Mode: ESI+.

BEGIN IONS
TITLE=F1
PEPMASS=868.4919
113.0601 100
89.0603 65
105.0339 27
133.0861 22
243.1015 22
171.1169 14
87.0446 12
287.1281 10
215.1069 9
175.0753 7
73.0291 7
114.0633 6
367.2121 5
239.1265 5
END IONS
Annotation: By mass alone: 89.0603 C4H9O2+, 87.0446 C4H7O2+, 73.0291 C3H5O2+. Often a marker: 89.0603 (polyethylene glycol unit); isomers are possible. Formula: undetermined. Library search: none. Retention time: 11.6 min.

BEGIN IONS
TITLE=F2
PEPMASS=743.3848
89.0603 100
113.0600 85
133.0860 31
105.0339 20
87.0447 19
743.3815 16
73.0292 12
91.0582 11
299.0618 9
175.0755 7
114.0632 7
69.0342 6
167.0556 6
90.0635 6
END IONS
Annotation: By mass alone: 89.0603 C4H9O2+, 87.0447 C4H7O2+, 73.0292 C3H5O2+. Often a marker: 89.0603 (polyethylene glycol unit); isomers are possible. Ranked ion formulas (unconfirmed): C37H59O15+ (score 0.14, explains 85%). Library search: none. Retention time: 11.6 min.

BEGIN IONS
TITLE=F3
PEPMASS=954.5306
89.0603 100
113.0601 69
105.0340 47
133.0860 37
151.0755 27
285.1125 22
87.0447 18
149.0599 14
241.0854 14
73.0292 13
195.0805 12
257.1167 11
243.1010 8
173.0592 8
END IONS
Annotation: By mass alone: 89.0603 C4H9O2+, 87.0447 C4H7O2+, 73.0292 C3H5O2+. Often a marker: 89.0603 (polyethylene glycol unit); isomers are possible. Formula: undetermined. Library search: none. Retention time: 11.6 min.

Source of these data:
Organism: Theonella swinhoei
Acquired on: Q Exactive
Study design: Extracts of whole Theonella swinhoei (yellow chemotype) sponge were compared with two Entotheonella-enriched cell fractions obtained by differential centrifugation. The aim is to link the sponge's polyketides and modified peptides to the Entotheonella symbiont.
Sample: strain: yellow chemotype
Project: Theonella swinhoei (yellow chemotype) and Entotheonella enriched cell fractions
